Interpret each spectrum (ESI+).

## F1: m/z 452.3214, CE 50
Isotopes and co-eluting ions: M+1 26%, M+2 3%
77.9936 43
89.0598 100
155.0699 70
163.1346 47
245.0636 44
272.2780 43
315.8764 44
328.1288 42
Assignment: Ion formula probably C22H46NO8+. This scan alone may not settle the call. Observed at 2.5 min.
Peaks: 163.1346: C11H17N+•; 155.0699: C8H11O3+; 89.0598: C4H9O2+

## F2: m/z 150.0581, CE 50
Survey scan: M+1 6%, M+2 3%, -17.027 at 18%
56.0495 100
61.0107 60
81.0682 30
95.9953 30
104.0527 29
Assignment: C5H12NO2S+; most likely C5H11NO2S as [M+H]+. No structure assigned. Observed at 2.4 min.
Peaks: 104.0527: C4H10NS+ loss of CH2O2; 61.0107: C2H5S+ loss of C3H7NO2; 56.0495: C3H6N+ loss of C2H6O2S
Possible structures for C5H11NO2S [M+H]+ (probability): Methionine, CSCCC(N)C(=O)O 0.32; something else 0.68

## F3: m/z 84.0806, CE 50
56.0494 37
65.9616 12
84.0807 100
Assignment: Composition C5H10N+; not identified further. This scan alone may not settle the call. Observed at 2.5 min.
Peaks: 84.0807: C5H10N+ (precursor); 56.0494: C3H6N+ loss of C2H4
Possible structures for C5H9N [M+H]+ (probability): 2-Methylbutyronitrile, CCC(C)C#N 0.14; 1-methyl-1-azaspiro[2.2]pentane, CN1CC12CC2 0.03; something else 0.83

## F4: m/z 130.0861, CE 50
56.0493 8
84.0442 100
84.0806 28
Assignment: Tentatively Pipecolic acid, O=C(O)C1CCCCN1 (C6H11NO2, [M+H]+). The spectrum may be mixed. Observed at 2.4 min.
Peaks: 84.0806: C5H10N+ loss of CH2O2; 84.0442: C4H6NO+ loss of C2H6O; 56.0493: C3H6N+ loss of C3H6O2
Possible structures for C6H11NO2 [M+H]+ (probability): Pipecolic acid, O=C(O)C1CCCCN1 0.69; something else 0.31

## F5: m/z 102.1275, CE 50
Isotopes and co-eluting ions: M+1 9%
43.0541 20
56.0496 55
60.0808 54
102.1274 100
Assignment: Composition C6H16N+; not identified further. Class: Organonitrogen compounds. Observed at 2.4 min.
Peaks: 102.1274: C6H16N+ (precursor); 60.0808: C3H10N+ loss of C3H6; 43.0541: C3H7+ loss of C3H9N

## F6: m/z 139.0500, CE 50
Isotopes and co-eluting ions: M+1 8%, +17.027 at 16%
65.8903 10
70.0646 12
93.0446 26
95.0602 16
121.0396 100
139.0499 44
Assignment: Likely Urocanic acid, O=C(O)C=Cc1cnc[nH]1 (C6H6N2O2, [M+H]+). Class: Azoles. Observed at 2.4 min.
Peaks: 139.0499: C6H7N2O2+ (precursor); 121.0396: C6H5N2O+ loss of H2O; 95.0602: C5H7N2+ loss of CO2; 93.0446: C5H5N2+ loss of CH2O2
Possible structures for C6H6N2O2 [M+H]+ (probability): Urocanic acid, O=C(O)C=Cc1cnc[nH]1 0.80; something else 0.20

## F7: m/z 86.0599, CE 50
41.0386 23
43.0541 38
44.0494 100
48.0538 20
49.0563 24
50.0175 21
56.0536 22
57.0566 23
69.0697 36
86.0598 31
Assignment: C4H8NO+; most likely C4H7NO as [M+H]+. No structure assigned. The spectrum may be mixed. Observed at 2.4 min.
Peaks: 86.0598: C4H8NO+ (precursor); 44.0494: C2H6N+ loss of C2H2O; 43.0541: C3H7+ loss of HNCO; 41.0386: C3H5+ loss of CH3NO
Possible structures for C4H7NO [M+H]+ (probability): pyrrolidin-3-one, O=C1CCNC1 0.10; 2-methylazetidin-3-one, CC1NCC1=O 0.03; something else 0.87

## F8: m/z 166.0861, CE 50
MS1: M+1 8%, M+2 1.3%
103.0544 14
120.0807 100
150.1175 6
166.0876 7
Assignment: C9H12NO2+; most likely C9H11NO2 as [M+H]+. No structure assigned. Observed at 2.4 min.
Peaks: 166.0876: C9H12NO2+ (precursor); 120.0807: C8H10N+ loss of CH2O2; 103.0544: C8H7+ loss of CH5NO2
Possible structures for C9H11NO2 [M+H]+ (probability): Phenylalanine, NC(Cc1ccccc1)C(=O)O 0.26; something else 0.74

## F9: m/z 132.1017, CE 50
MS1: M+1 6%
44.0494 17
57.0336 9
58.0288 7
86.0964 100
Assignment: Likely Leucine, CC(C)CC(N)C(=O)O or a close isomer (C6H13NO2, [M+H]+). Observed at 2.4 min.
Peaks: 86.0964: C5H12N+ loss of CH2O2; 58.0288: C2H4NO+ loss of C4H10O; 57.0336: C3H5O+ loss of C3H9NO; 44.0494: C2H6N+ loss of C4H8O2
Possible structures for C6H13NO2 [M+H]+ (probability): Leucine, CC(C)CC(N)C(=O)O 0.83; something else 0.17

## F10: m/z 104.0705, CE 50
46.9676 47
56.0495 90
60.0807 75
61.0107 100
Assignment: C4H10NO2+; most likely C4H9NO2 as [M+H]+. No structure assigned. The spectrum may be mixed. Observed at 2.5 min.
Peaks: 60.0807: C3H10N+ loss of CO2; 56.0495: C3H6N+ loss of CH4O2

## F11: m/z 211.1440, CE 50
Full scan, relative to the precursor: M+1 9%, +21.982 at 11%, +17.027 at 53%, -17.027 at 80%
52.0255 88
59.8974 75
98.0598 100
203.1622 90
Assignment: Ion formula probably C11H19N2O2+. Some main peaks are unassigned, so the spectrum may be mixed. Observed at 2.4 min.

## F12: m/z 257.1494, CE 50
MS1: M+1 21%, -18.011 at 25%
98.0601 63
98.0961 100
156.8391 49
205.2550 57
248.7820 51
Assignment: C12H21N2O4+; most likely C12H20N2O4 as [M+H]+. No structure assigned. This scan alone may not settle the call. Observed at 2.5 min.
Peaks: 98.0961: C6H12N+ loss of C6H9NO4; 98.0601: C5H8NO+ loss of C7H13NO3
Possible structures for C12H20N2O4 [M+H]+ (probability): CCC(C)C(NC(=O)CN1CCCC1=O)C(=O)O 0.09; CC(C)CC(NC(=O)C1CCCN1C=O)C(=O)O (in silico) 0.05; CCC(C)C(NC(=O)C1CCCN1C=O)C(=O)O (in silico) 0.05; CC(C)CC(NC(=O)CN1CCCC1=O)C(=O)O 0.03; something else 0.78

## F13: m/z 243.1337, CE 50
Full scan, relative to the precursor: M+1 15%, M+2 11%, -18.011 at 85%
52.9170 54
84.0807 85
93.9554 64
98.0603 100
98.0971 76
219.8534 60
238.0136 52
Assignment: Ion formula probably C11H19N2O4+. Observed at 2.5 min.
Peaks: 98.0971: C6H12N+ loss of C5H7NO4; 98.0603: C5H8NO+ loss of C6H11NO3; 84.0807: C5H10N+ loss of C6H9NO4

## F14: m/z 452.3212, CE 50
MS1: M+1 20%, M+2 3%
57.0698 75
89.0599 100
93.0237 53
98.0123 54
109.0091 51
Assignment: Tentatively Bis[2-(2-butoxyethoxy)ethyl] hexandioate, CCCCOCCOCCOC(=O)CCCCC(=O)OCCOCCOCCCC (C22H42O8, [M+NH4]+). This scan alone may not settle the call. Observed at 2.4 min.
Peaks: 89.0599: C4H9O2+; 57.0698: C4H9+
Possible structures for C22H42O8 [M+NH4]+ (probability): Bis[2-(2-butoxyethoxy)ethyl] hexandioate, CCCCOCCOCCOC(=O)CCCCC(=O)OCCOCCOCCCC 0.68; bis[2-[2-(2-methylpropoxy)ethoxy]ethyl] hexanedioate, CC(C)COCCOCCOC(=O)CCCCC(=O)OCCOCCOCC(C)C 0.04; something else 0.28

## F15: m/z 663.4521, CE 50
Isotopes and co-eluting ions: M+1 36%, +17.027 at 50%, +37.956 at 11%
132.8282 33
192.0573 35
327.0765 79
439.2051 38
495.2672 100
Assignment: Composition C42H64O4P+; not identified further. This scan alone may not settle the call. Observed at 2.4 min.

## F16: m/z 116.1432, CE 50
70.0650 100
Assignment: Ion formula probably C7H18N+. Some main peaks are unassigned, so the spectrum may be mixed. The spectrum may be mixed. Observed at 2.5 min.

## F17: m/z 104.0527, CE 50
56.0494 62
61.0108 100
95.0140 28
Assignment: C4H10NS+; most likely C4H9NS as [M+H]+. No structure assigned. The spectrum may be mixed. Observed at 2.5 min.
Peaks: 61.0108: C2H5S+ loss of C2H5N; 56.0494: C3H6N+ loss of CH4S
Possible structures for C4H9NS [M+H]+ (probability): 2-(aziridin-1-yl)ethanethiol, SCCN1CC1 0.05; 1-methylsulfanylpropan-2-imine, CSCC(C)=N 0.05; 1-(methylsulfanylmethyl)aziridine, CSCN1CC1 0.04; something else 0.86

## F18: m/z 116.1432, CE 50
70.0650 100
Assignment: Ion formula probably C7H18N+. Some main peaks are unassigned, so the spectrum may be mixed. The spectrum may be mixed. Observed at 2.4 min.

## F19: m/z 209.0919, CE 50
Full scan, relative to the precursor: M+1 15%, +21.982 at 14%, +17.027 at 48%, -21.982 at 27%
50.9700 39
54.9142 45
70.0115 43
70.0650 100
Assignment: Composition C10H13N2O3+; not identified further. This scan alone may not settle the call. Some main peaks are unassigned, so the spectrum may be mixed. Observed at 2.5 min.

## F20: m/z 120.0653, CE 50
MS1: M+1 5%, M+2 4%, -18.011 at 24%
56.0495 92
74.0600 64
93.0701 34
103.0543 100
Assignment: Composition C4H10NO3+; not identified further. Observed at 2.5 min.
Peaks: 74.0600: C3H8NO+ loss of CH2O2; 56.0495: C3H6N+ loss of CH2O2 + H2O

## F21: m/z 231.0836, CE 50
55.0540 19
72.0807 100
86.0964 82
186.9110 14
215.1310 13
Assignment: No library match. Formula: undetermined. The spectrum may be mixed. Observed at 2.4 min.

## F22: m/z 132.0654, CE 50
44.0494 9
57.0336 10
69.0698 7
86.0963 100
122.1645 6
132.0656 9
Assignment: Composition C5H10NO3+; not identified further. This scan alone may not settle the call. Some main peaks are unassigned, so the spectrum may be mixed. The spectrum may be mixed. Observed at 2.5 min.

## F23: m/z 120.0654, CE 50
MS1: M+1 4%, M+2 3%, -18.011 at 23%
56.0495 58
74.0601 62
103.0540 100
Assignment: C4H10NO3+; most likely C4H9NO3 as [M+H]+. No structure assigned. Observed at 2.4 min.
Peaks: 74.0601: C3H8NO+ loss of CH2O2; 56.0495: C3H6N+ loss of CH2O2 + H2O
Possible structures for C4H9NO3 [M+H]+ (probability): threonine, CC(O)C(N)C(=O)O 0.33; Homoserine, NC(CCO)C(=O)O 0.06; something else 0.61

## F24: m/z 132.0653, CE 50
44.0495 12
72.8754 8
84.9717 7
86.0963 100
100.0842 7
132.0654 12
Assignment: Composition C5H10NO3+; not identified further. This scan alone may not settle the call. Some main peaks are unassigned, so the spectrum may be mixed. The spectrum may be mixed. Observed at 2.4 min.

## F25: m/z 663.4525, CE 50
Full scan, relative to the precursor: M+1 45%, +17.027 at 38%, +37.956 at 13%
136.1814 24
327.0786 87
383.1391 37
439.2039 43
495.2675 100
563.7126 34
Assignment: Likely Tris(2,4-di-tert-butylphenyl)phosphate, CC(C)(C)c1ccc(OP(=O)(Oc2ccc(C(C)(C)C)cc2C(C)(C)C)Oc2ccc(C(C)(C)C)cc2C(C)(C)C)c(C(C)(C)C)c1 or a close isomer (C42H63O4P, [M+H]+). Class: Organic phosphoric acids and derivatives. Observed at 2.5 min.
Peaks: 495.2675: C30H40O4P+ loss of C12H24; 439.2039: C26H32O4P+; 327.0786: C18H16O4P+
Possible structures for C42H63O4P [M+H]+ (probability): Tris(2,4-di-tert-butylphenyl)phosphate, CC(C)(C)c1ccc(OP(=O)(Oc2ccc(C(C)(C)C)cc2C(C)(C)C)Oc2ccc(C(C)(C)C)cc2C(C)(C)C)c(C(C)(C)C)c1 0.41; tris(3,5-ditert-butylphenyl) phosphate, CC(C)(C)c1cc(OP(=O)(Oc2cc(C(C)(C)C)cc(C(C)(C)C)c2)Oc2cc(C(C)(C)C)cc(C(C)(C)C)c2)cc(C(C)(C)C)c1 0.03; something else 0.56

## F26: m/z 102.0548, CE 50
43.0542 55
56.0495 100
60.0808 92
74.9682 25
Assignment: C4H8NO2+; most likely C4H7NO2 as [M+H]+. No structure assigned. The spectrum may be mixed. Observed at 2.4 min.
Peaks: 56.0495: C3H6N+ loss of CH2O2; 43.0542: C3H7+ loss of CHNO2

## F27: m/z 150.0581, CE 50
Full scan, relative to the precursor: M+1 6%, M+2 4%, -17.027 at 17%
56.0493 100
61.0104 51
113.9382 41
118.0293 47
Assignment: C5H12NO2S+; most likely C5H11NO2S as [M+H]+. No structure assigned. Observed at 2.5 min.
Peaks: 61.0104: C2H5S+ loss of C3H7NO2; 56.0493: C3H6N+ loss of C2H6O2S
Possible structures for C5H11NO2S [M+H]+ (probability): Methionine, CSCCC(N)C(=O)O 0.32; 1-aci-nitro-omega-(methylsulfanyl)alkane, CSCCCC=[N+]([O-])O 0.05; something else 0.63

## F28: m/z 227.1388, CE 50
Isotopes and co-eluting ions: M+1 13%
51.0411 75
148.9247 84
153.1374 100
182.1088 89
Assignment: Composition C11H19N2O3+; not identified further. This scan alone may not settle the call. Some main peaks are unassigned, so the spectrum may be mixed. Observed at 2.5 min.

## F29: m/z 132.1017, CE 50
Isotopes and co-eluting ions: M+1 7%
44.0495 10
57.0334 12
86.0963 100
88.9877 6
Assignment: Likely Leucine, CC(C)CC(N)C(=O)O or a close isomer (C6H13NO2, [M+H]+). Observed at 2.5 min.
Peaks: 86.0963: C5H12N+ loss of CH2O2; 57.0334: C3H5O+ loss of C3H9NO; 44.0495: C2H6N+ loss of C4H8O2
Possible structures for C6H13NO2 [M+H]+ (probability): Leucine, CC(C)CC(N)C(=O)O 0.82; something else 0.18

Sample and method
Acquired on: Thermo Orbitrap Exploris 240
This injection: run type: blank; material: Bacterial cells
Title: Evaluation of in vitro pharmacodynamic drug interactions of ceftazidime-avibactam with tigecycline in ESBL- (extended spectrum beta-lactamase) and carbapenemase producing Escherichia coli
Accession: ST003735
